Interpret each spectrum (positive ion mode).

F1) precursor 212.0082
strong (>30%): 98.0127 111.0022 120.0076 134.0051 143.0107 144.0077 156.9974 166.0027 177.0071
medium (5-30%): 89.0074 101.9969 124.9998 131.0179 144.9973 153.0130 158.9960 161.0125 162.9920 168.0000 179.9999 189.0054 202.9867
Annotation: Mass differences fit CH2O2 to 166.0027. No confident formula. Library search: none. RT 258 s.

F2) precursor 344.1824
strong (>30%): 70.0655 [C4H8N+] 118.0864 [C5H12NO2+] 181.0974 [C9H13N2O2+] 209.0925 [C10H13N2O3+]
medium (5-30%): 72.0812 [C4H10N+] 84.0447 [C4H6NO+] 183.1496 [C10H19N2O+] 215.1397 [C10H19N2O3+]
weak (<5%): 86.0967 [C5H12N+] 102.0551 [C4H8NO2+] 116.0708 211.1444 326.1710 344.1802 [precursor]
Annotation: Tentatively Glu-Val-Pro, CC(C)C(NC(=O)C(N)CCC(=O)O)C(=O)N1CCCC1C(=O)O or a related isomer (C15H25N3O6, [M+H]+). Estimated probability 0.50. RT 249 s.
Candidates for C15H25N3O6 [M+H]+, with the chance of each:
- Glu-Pro-Val, CC(C)C(NC(=O)C1CCCN1C(=O)C(N)CCC(=O)O)C(=O)O (0.25)
- Glu-Val-Pro, CC(C)C(NC(=O)C(N)CCC(=O)O)C(=O)N1CCCC1C(=O)O (0.12)
- other (0.63)

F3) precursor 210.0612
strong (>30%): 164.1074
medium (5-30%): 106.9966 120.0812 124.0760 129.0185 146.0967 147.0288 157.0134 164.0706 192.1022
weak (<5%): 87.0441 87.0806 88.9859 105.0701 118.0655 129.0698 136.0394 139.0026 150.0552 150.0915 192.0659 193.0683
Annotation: Composition C6H12NO7+; not identified further. A better scan would help confirm this. Much of the strong signal is not assigned to this ion. RT 256 s.

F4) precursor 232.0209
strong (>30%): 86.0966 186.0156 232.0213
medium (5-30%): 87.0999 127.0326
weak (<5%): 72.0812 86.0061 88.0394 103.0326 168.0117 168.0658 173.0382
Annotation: Composition C7H10N3O2S2+; not identified further. A better scan would help confirm this. Much of the strong signal is not assigned to this ion. RT 252 s.

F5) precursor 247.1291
strong (>30%): 86.0967 [C5H12N+] 88.0395 [C3H6NO2+] 104.0530 116.0708 [C5H10NO2+] 132.1022 [C6H14NO2+] 201.1237 [C9H17N2O3+ (loss of CH2O2)]
medium (5-30%): 70.0655 [C4H8N+] 72.0812 [C4H10N+] 84.0446 [C4H6NO+] 110.0239 [C5H4NO2+] 113.1075 [C6H13N2+] 118.0864 [C5H12NO2+] 141.1024 [C7H13N2O+] 156.1024 [C8H14NO2+ (loss of C2H5NO3)] 166.0867 [C9H12NO2+ (loss of CH7NO3)] 183.1130 [C9H15N2O2+ (loss of CH2O2 + H2O)] 184.0973 [C9H14NO3+ (loss of CH5NO2)] 187.1081 [C8H15N2O3+ (loss of C2H4O2)] 199.1081 [C9H15N2O3+ (loss of CH4O2)] 212.0921 [C10H14NO4+ (loss of H2O + NH3)] 247.1309 [precursor]
weak (<5%): 229.1187 [C10H17N2O4+ (loss of H2O)]
Annotation: Tentatively Asp-Ile, CCC(C)C(NC(=O)C(N)CC(=O)O)C(=O)O or a related isomer (C10H18N2O5, [M+H]+). Likely class: Carboxylic acids and derivatives. Estimated probability 0.63. RT 258 s.
Candidates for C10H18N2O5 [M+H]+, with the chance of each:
- Asp-Ile, CCC(C)C(NC(=O)C(N)CC(=O)O)C(=O)O (0.63)
- aspartylleucine, CC(C)CC(NC(=O)C(N)CC(=O)O)C(=O)O (0.11)
- other (0.26)

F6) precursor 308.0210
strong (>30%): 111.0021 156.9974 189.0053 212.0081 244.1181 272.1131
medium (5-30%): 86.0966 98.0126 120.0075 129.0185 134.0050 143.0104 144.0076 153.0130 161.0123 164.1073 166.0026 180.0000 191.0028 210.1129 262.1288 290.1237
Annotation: Likely calcium adduct ion: CaC9H15NO6Cl+. Estimated probability 0.65. RT 241 s.

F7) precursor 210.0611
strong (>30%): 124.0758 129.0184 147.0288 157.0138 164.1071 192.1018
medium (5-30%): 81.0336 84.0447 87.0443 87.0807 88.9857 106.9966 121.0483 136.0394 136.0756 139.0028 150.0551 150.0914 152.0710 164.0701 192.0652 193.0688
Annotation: Composition C6H12NO7+; not identified further. A better scan would help confirm this. RT 248 s.

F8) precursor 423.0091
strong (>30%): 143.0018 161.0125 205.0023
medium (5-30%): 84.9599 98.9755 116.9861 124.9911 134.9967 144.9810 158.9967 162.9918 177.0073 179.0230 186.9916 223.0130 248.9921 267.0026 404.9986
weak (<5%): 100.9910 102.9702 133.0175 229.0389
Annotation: Likely metal adduct ion. Estimated probability 0.62. RT 242 s.

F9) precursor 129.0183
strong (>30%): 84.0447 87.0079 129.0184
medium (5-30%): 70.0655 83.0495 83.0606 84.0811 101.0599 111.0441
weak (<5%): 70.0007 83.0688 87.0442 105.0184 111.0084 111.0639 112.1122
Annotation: Mass differences fit C2H2O to 87.0079. Small ions: 87.0079 C3H3O3+. No confident formula. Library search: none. RT 245 s.

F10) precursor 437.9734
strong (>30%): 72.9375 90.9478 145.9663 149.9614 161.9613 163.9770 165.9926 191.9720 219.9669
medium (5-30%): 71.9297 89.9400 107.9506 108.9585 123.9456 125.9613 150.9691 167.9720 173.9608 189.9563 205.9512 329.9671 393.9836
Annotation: Likely inorganic or metal-containing ion. Estimated probability 0.80. RT 256 s.

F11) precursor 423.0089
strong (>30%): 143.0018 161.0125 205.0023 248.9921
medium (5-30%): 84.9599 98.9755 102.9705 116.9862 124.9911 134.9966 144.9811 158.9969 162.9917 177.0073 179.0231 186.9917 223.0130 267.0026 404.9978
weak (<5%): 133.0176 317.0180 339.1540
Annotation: Likely metal adduct ion. Estimated probability 0.62. RT 251 s.

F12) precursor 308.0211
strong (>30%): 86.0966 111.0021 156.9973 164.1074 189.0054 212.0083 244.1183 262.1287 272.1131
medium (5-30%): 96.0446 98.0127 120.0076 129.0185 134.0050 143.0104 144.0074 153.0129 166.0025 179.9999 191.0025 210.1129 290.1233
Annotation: Small ions: 129.0185 C5H5O4+, 96.0446 C5H6NO+, 86.0966 C5H12N+. Often a marker: 86.0966 (leucine or isoleucine immonium); isomers are possible. No confident formula. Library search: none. RT 250 s.

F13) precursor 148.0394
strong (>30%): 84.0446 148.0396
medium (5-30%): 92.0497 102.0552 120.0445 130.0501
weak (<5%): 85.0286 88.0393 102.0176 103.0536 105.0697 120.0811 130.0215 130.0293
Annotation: Tentative composition C8H6NO2+. RT 245 s.

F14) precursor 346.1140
strong (>30%): 72.0812 [C4H10N+] 86.0967 [C5H12N+] 166.0502 [C8H8NO3+] 184.0608 [C8H10NO4+] 185.1652
medium (5-30%): 84.0810 [C5H10N+] 129.1024 148.0396 [C8H6NO2+] 213.1601
weak (<5%): 70.0655 83.0494 85.0287 204.0694 233.1138 247.1288 346.1108 [precursor]
Annotation: Likely formula C14H19NO9 ([M+H]+, ion C14H20NO9+). Estimated probability 0.87. RT 255 s.

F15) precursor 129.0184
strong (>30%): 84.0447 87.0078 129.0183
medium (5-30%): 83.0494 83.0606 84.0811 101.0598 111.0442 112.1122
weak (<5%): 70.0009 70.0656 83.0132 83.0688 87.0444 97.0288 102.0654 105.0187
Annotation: Mass differences fit C2H2O to 87.0078. Small ions: 87.0078 C3H3O3+. No confident formula. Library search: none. RT 253 s.

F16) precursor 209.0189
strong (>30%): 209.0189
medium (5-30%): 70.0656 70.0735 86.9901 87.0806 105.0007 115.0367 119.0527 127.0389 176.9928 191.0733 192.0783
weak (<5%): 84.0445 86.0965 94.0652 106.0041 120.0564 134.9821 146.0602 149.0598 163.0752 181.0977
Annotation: Mass differences fit CH4O to 176.9928. Small ions: 84.0445 C4H6NO+. Often a marker: 84.0445 (glutamate or glutamine fragment); isomers are possible. No confident formula. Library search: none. RT 248 s.

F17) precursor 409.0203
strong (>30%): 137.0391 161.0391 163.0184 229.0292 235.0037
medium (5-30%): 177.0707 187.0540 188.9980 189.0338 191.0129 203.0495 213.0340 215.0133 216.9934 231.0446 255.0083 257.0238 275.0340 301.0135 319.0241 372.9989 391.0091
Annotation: Likely metal adduct ion. Estimated probability 0.76. RT 244 s.

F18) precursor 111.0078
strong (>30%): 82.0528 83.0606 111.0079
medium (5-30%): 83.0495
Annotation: Tentative composition C5H3O3+. Another ion of the same compound would help confirm this. RT 249 s.

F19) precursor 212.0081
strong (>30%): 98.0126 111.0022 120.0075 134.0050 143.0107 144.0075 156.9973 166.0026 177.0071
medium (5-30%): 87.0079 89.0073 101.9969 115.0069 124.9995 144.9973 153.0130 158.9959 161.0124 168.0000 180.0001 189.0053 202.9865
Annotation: Mass differences fit CH2O2 to 166.0026. No confident formula. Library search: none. RT 249 s.

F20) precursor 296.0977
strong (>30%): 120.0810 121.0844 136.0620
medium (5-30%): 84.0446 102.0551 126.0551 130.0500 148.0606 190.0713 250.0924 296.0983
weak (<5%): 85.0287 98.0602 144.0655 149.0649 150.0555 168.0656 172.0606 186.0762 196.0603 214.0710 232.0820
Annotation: Composition C10H18NO9+; not identified further. Another ion of the same compound would help confirm this. RT 245 s.

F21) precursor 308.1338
strong (>30%): 111.0021 129.0184 [C5H5O4+] 156.9975 [C2H5O8+] 164.1073 [C10H14NO+] 189.0053 212.0081 244.1182 [C11H18NO5+ (loss of CH2O2 + H2O)] 262.1288 [C11H20NO6+ (loss of CH2O2)] 272.1131 [C12H18NO6+ (loss of 2 H2O)]
medium (5-30%): 86.0966 [C5H12N+] 98.0126 120.0076 134.0050 143.0106 144.0075 153.0131 166.0026 177.0069 179.9999 210.1128 [C11H16NO3+ (loss of CH6O5)] 290.1233 [C12H20NO7+ (loss of H2O)] 308.1334 [precursor]
Annotation: Likely formula C12H21NO8 ([M+H]+, ion C12H22NO8+). A better scan would help confirm this. Estimated probability 0.83. RT 247 s.
Candidates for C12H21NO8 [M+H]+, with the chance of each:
- CC(C)CC(NC(=O)C(O)C(O)C(O)C(O)C=O)C(=O)O (in silico) (0.09)
- CC(C)CC(NC(=O)C1OC(O)C(O)C(O)C1O)C(=O)O (in silico) (0.04)
- other (0.87)

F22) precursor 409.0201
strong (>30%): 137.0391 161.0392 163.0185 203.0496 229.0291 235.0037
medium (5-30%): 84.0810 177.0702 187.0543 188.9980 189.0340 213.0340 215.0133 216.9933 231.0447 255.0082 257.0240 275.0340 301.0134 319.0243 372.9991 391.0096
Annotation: Likely metal adduct ion. Estimated probability 0.76. RT 253 s.

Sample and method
Sample origin: Solanum lycopersicum
MS platform: Q Exactive
Extract: methanol-water (1:1)
Material: Endocarp
Method: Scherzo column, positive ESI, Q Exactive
Data set: Tomato Endophyte Positive Mode
